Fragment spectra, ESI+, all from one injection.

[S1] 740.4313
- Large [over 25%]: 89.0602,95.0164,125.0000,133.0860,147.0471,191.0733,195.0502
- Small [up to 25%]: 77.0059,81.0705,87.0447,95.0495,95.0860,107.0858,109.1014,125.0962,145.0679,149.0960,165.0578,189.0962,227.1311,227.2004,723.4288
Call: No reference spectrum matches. No formula scored well. Low-mass fragments fit 125.0962 C8H13O+, 109.1014 C8H13+, 107.0858 C8H11+, 95.0860 C7H11+, 95.0495 C6H7O+, 89.0602 C4H9O2+, 87.0447 C4H7O2+, 81.0705 C6H9+. Observed at 5.0 min.

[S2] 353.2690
- Large [over 25%]: 79.0548 [C6H7+],81.0705 [C6H9+],83.0861 [C6H11+],93.0704 [C7H9+],95.0860 [C7H11+],107.0858 [C8H11+],109.1015 [C8H13+],121.1013 [C9H13+],133.1012,135.1168 [C10H15+],149.1324 [C11H17+],163.1481 [C12H19+],243.2105 [C18H27+],261.2211 [C18H29O+ loss of C3H8O3]
- Small [up to 25%]: 119.0856 [C9H11+],123.1170 [C9H15+],131.0857 [C10H11+],145.1011 [C11H13+],147.1169 [C11H15+],161.1323 [C12H17+],173.1322 [C13H17+],262.2247
Call: A weak lead: MG 18:3, C21H36O4, [M+H]+. Observed at 5.1 min.

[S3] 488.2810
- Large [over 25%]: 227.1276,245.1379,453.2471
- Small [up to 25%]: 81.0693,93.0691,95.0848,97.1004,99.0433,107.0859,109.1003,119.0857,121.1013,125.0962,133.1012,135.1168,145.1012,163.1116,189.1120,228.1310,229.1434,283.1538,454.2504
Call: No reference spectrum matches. No formula scored well. Low-mass fragments fit 145.1012 C11H13+, 135.1168 C10H15+, 125.0962 C8H13O+, 121.1013 C9H13+, 119.0857 C9H11+, 107.0859 C8H11+, 81.0693 C6H9+. Observed at 4.5 min.

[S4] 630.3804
- Large [over 25%]: 89.0602 [C4H9O2+],97.1027,107.0859 [C8H11+],125.0978,163.1117 [C11H15O+],189.1121 [C9H17O4+],227.1275 [C12H19O4+],369.2268 [C20H33O6+]
- Small [up to 25%]: 81.0705 [C6H9+],83.0861 [C6H11+],93.0704 [C7H9+],95.0860 [C7H11+],109.1015 [C8H13+],133.0876,133.1030,135.1186,228.1309,245.1423 [C15H19NO2+•],387.2373 [C20H35O7+],425.2543 [C23H37O7+],453.2480 [C24H37O8+],595.3471 [C32H51O10+ loss of H2O + NH3]
Call: Likely formula C32H52O11 ([M+NH4]+, ion C32H56NO11+). Observed at 5.0 min.

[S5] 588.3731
- Large [over 25%]: 89.0602 [C4H9O2+],97.1016 [C7H13+],109.1015 [C8H13+],125.0962 [C8H13O+],133.0860,173.1174 [C9H17O3+],189.1120 [C9H17O4+],227.1275 [C12H19O4+],381.2268 [C21H33O6+],383.2426 [C21H35O6+],399.2374 [C21H35O7+],553.3366 [C30H49O9+ loss of H2O + NH3]
- Small [up to 25%]: 81.0704 [C6H9+],83.0861 [C6H11+],87.0446 [C4H7O2+],93.0703 [C7H9+],95.0860 [C7H11+],107.0858 [C8H11+],121.0649 [C8H9O+],228.1311,400.2406,554.3403
Call: Best ion formula, uncertain: C30H54NO10+. Observed at 5.3 min.

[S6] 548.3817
- Large [over 25%]: 89.0602 [C4H9O2+],97.1016 [C7H13+],125.0962 [C8H13O+],127.1119 [C8H15O+],133.0860,189.1120 [C9H17O4+],227.1276 [C12H19O4+],343.2475 [C19H35O5+],369.2268,371.2426 [C20H35O6+],387.2369 [C20H35O7+],451.3622 [C24H51O7+ loss of C4H3NO2],548.3855 [C28H54NO9+ (precursor)]
- Small [up to 25%]: 81.0705 [C6H9+],83.0861 [C6H11+],85.1017 [C6H13+],107.0858 [C8H11+],109.1015 [C8H13+],177.1120 [C8H17O4+],201.1482 [C11H21O3+],245.1380 [C12H21O5+],513.3417 [C28H49O8+ loss of H2O + NH3]
Call: Best ion formula, uncertain: C28H54NO9+. Observed at 5.4 min.

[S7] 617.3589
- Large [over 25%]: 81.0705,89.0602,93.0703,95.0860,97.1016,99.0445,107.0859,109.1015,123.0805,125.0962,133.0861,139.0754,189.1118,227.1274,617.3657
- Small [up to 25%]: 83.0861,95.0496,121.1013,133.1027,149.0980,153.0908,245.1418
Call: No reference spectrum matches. No formula scored well. Low-mass fragments fit 125.0962 C8H13O+, 121.1013 C9H13+, 109.1015 C8H13+, 107.0859 C8H11+, 99.0445 C5H7O2+, 97.1016 C7H13+, 95.0860 C7H11+, 95.0496 C6H7O+, 93.0703 C7H9+, 89.0602 C4H9O2+, 83.0861 C6H11+, 81.0705 C6H9+. Observed at 4.8 min.

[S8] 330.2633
- Large [over 25%]: 81.0704 [C6H9+],93.0703 [C7H9+],95.0860 [C7H11+],97.1016 [C7H13+],99.0808 [C6H11O+],107.0858 [C8H11+],115.0392 [C5H7O3+],125.0962 [C8H13O+],151.1116 [C10H15O+],189.1120 [C9H17O4+],277.2158 [C18H29O2+ loss of 2 H2O + NH3]
- Small [up to 25%]: 83.0860 [C6H11+],87.0446 [C4H7O2+],109.1015 [C8H13+],121.1013 [C9H13+],149.0596 [C9H9O2+],161.1324 [C12H17+],163.1480 [C12H19+],179.1431 [C12H19O+],181.1586 [C12H21O+],278.2193,295.2261 [C18H31O3+ loss of H2O + NH3]
Call: Likely formula C18H32O4 ([M+NH4]+, ion C18H36NO4+). A better scan would help confirm this. Observed at 4.7 min.

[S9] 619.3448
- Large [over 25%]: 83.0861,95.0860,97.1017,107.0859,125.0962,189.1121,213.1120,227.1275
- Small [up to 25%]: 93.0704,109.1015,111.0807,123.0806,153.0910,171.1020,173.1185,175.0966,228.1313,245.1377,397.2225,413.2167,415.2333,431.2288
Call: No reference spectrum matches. Candidate ion formulas, none certain: C32H52NaO10+ (92% of fragment height); C29H51N2O12+ (92% of fragment height); C34H51O10+ (92% of fragment height). Low-mass fragments fit 171.1020 C9H15O3+, 125.0962 C8H13O+, 123.0806 C8H11O+, 111.0807 C7H11O+, 109.1015 C8H13+, 107.0859 C8H11+, 97.1017 C7H13+, 95.0860 C7H11+, 93.0704 C7H9+, 83.0861 C6H11+. Observed at 4.5 min.

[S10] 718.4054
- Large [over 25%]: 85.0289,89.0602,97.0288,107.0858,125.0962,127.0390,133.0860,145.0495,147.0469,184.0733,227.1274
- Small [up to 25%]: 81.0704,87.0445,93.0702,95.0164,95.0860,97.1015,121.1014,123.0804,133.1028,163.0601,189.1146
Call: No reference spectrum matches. No formula scored well. Low-mass fragments fit 125.0962 C8H13O+, 121.1014 C9H13+, 107.0858 C8H11+, 97.1015 C7H13+, 97.0288 C5H5O2+, 95.0860 C7H11+, 93.0702 C7H9+, 89.0602 C4H9O2+, 87.0445 C4H7O2+, 85.0289 C4H5O2+, 81.0704 C6H9+. Observed at 4.8 min.

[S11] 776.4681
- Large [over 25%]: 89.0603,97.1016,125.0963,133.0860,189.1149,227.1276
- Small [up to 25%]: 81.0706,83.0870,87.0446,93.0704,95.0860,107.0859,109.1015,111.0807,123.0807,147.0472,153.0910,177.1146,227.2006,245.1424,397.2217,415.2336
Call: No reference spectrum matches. No formula scored well. Low-mass fragments fit 125.0963 C8H13O+, 123.0807 C8H11O+, 111.0807 C7H11O+, 109.1015 C8H13+, 107.0859 C8H11+, 97.1016 C7H13+, 95.0860 C7H11+, 93.0704 C7H9+, 89.0603 C4H9O2+, 87.0446 C4H7O2+, 81.0706 C6H9+. Observed at 5.0 min.

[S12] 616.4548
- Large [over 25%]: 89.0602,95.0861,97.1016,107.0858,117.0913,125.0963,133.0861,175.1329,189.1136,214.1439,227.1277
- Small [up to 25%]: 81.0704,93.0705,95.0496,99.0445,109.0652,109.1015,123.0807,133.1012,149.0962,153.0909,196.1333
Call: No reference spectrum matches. No formula scored well. Low-mass fragments fit 149.0962 C10H13O+, 125.0963 C8H13O+, 123.0807 C8H11O+, 117.0913 C6H13O2+, 109.1015 C8H13+, 109.0652 C7H9O+, 107.0858 C8H11+, 99.0445 C5H7O2+, 97.1016 C7H13+, 95.0861 C7H11+, 95.0496 C6H7O+, 93.0705 C7H9+, 89.0602 C4H9O2+, 81.0704 C6H9+. Observed at 4.6 min.

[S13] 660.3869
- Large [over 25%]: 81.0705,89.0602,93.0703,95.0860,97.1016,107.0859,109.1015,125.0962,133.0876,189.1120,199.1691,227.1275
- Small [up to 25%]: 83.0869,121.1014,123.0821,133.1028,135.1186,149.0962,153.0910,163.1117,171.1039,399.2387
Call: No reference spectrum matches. No formula scored well. Low-mass fragments fit 125.0962 C8H13O+, 121.1014 C9H13+, 109.1015 C8H13+, 107.0859 C8H11+, 97.1016 C7H13+, 95.0860 C7H11+, 93.0703 C7H9+, 89.0602 C4H9O2+, 81.0705 C6H9+. Observed at 5.0 min.

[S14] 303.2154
- Large [over 25%]: 89.0238 [C3H5O3+],145.0858 [C7H13O3+]
- Small [up to 25%]: 90.0270,91.0546 [C7H7+],146.0891,212.2370
Call: Tentatively dibutyl 2-butoxybutanedioate, CCCCOC(=O)CC(OCCCC)C(=O)OCCCC (C16H30O5, [M+H]+). Observed at 5.5 min.
Chance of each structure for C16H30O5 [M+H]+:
- dibutyl 2-butoxybutanedioate, CCCCOC(=O)CC(OCCCC)C(=O)OCCCC: 58%
- bis(2-methylpropyl) 2-(2-methylpropoxy)butanedioate, CC(C)COC(=O)CC(OCC(C)C)C(=O)OCC(C)C: 9%
- other: 33%

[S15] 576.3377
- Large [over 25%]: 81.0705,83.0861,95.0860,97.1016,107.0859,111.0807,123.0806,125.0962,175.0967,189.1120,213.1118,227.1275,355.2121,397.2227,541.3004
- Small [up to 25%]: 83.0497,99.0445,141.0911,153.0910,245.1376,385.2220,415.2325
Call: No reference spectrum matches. Candidate ion formulas, none certain: C28H50NO11+ (100% of fragment height). Assuming C28H50NO11+: assigned ions: 541.3004 C28H45O10+, 415.2325 C21H35O8+, 397.2227 C21H33O7+, 385.2220 C20H33O7+, 355.2121 C19H31O6+, 245.1376 C12H21O5+, 227.1275 C12H19O4+, 213.1118 C11H17O4+, 189.1120 C9H17O4+, 175.0967 C8H15O4+, 153.0910 C9H13O2+, 141.0911 C8H13O2+, 125.0962 C8H13O+, 123.0806 C8H11O+, 111.0807 C7H11O+, 107.0859 C8H11+, 99.0445 C5H7O2+, 97.1016 C7H13+, 95.0860 C7H11+, 83.0861 C6H11+, 83.0497 C5H7O+, 81.0705 C6H9+. Precursor loses H2O + NH3 to 541.3004. Observed at 4.5 min.

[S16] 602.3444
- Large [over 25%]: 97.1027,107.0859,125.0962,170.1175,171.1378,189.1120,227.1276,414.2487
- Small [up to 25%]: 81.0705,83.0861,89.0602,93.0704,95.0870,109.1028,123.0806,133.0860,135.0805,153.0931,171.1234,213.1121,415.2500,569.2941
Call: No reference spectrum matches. Candidate ion formulas, none certain: C30H53NO9P+ (76% of fragment height). Low-mass fragments fit 135.0805 C9H11O+, 125.0962 C8H13O+, 123.0806 C8H11O+, 107.0859 C8H11+, 93.0704 C7H9+, 89.0602 C4H9O2+, 83.0861 C6H11+, 81.0705 C6H9+. Observed at 4.6 min.

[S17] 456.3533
- Large [over 25%]: 89.0602 [C4H9O2+],133.0860
- Small [up to 25%]: 81.0705,87.0446 [C4H7O2+],90.0635,93.0703,95.0860 [C7H11+],99.0445,107.0860,113.1327 [C8H17+],117.0913 [C6H13O2+],125.0961,134.0894,157.1586 [C10H21O+],177.1121 [C8H17O4+],201.1847 [C12H25O2+],221.1371,245.2107 [C14H29O3+],327.2008 [C14H31O8+],439.3269 [C22H47O8+ loss of NH3],440.3308,447.3470
Call: Tentatively CCCCCCCCOCCOCCOCCOCCOCCOCCOCCO (C22H46O8, [M+NH4]+). Observed at 4.8 min.
Chance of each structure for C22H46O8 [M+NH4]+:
- CCCCCCCCOCCOCCOCCOCCOCCOCCOCCO: 50%
- CCCCC(CC)COCCOCCOCCOCCOCCOCCOCCO: 7%
- other: 43%

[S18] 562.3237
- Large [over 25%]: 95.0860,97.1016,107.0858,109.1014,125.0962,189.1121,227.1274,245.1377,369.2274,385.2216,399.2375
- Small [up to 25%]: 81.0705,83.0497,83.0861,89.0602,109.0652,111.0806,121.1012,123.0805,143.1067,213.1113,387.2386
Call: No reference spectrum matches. Candidate ion formulas, none certain: C27H48NO11+ (96% of fragment height). Low-mass fragments fit 125.0962 C8H13O+, 123.0805 C8H11O+, 121.1012 C9H13+, 111.0806 C7H11O+, 109.1014 C8H13+, 109.0652 C7H9O+, 107.0858 C8H11+, 97.1016 C7H13+, 95.0860 C7H11+, 89.0602 C4H9O2+, 83.0861 C6H11+, 83.0497 C5H7O+, 81.0705 C6H9+. Observed at 4.8 min.

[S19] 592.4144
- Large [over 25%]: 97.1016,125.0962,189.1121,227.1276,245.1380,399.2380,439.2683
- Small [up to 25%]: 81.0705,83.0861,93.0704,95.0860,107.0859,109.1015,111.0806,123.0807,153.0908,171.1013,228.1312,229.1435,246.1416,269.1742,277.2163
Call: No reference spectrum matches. No formula scored well. Low-mass fragments fit 125.0962 C8H13O+, 123.0807 C8H11O+, 111.0806 C7H11O+, 109.1015 C8H13+, 107.0859 C8H11+, 97.1016 C7H13+, 95.0860 C7H11+, 93.0704 C7H9+, 83.0861 C6H11+, 81.0705 C6H9+. Observed at 4.5 min.

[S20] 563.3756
- Large [over 25%]: 563.3775 [C27H56NaO10+ (precursor)]
- Small [up to 25%]: 81.0705 [C6H9+],83.0862 [C6H11+],87.0445 [C4H7O2+],89.0602 [C4H9O2+],93.0705 [C7H9+],95.0496 [C6H7O+],95.0860 [C7H11+],97.1017 [C7H13+],99.0444 [C5H7O2+],107.0858 [C8H11+],109.1015 [C8H13+],121.1015 [C9H13+],123.0807 [C8H11O+],125.0963 [C8H13O+],133.0861,133.1009,163.1119 [C11H15O+],177.1132 [C8H17O4+],189.1133 [C9H17O4+],227.1270 [C12H19O4+],245.1376
Call: Tentatively CCCCCCCCCOCCOCCOCCOCCOCCOCCOCCOCCOCCO (C27H56O10, [M+Na]+). Likely class: Organooxygen compounds. This ion alone may not settle the call. Observed at 5.1 min.

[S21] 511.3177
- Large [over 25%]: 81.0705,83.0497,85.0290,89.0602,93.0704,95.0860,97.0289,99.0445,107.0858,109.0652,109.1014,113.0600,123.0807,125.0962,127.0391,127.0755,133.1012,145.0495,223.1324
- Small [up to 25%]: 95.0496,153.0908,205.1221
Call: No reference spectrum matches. Candidate ion formulas, none certain: C28H48O6P+ (100% of fragment height). If right, neutral C28H47O6P, [M+H]+. Assuming C28H48O6P+: fragments: 223.1324 C13H19O3+, 205.1221 C13H17O2+, 153.0908 C9H13O2+, 127.0755 C7H11O2+, 127.0391 C6H7O3+, 125.0962 C8H13O+, 123.0807 C8H11O+, 113.0600 C6H9O2+, 109.1014 C8H13+, 109.0652 C7H9O+, 107.0858 C8H11+, 99.0445 C5H7O2+, 97.0289 C5H5O2+, 95.0860 C7H11+, 95.0496 C6H7O+, 93.0704 C7H9+, 85.0290 C4H5O2+, 83.0497 C5H7O+, 81.0705 C6H9+. Observed at 4.6 min.

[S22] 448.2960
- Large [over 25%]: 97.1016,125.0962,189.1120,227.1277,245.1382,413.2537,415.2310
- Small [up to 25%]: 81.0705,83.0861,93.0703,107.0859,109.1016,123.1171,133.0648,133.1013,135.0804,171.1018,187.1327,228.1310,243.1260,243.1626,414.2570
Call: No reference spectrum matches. No formula scored well. Low-mass fragments fit 171.1018 C9H15O3+, 125.0962 C8H13O+, 123.1171 C9H15+, 109.1016 C8H13+, 107.0859 C8H11+, 97.1016 C7H13+, 93.0703 C7H9+, 83.0861 C6H11+, 81.0705 C6H9+. Observed at 4.5 min.

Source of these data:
Source given for the study: environmental samples
Mass spectrometer: Q-Exactive
Preparation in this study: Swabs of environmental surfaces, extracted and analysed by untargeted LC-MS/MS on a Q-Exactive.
Material: environmental swab
Setting: human habitat
Study: MS Human Habitat Group 2
Accession: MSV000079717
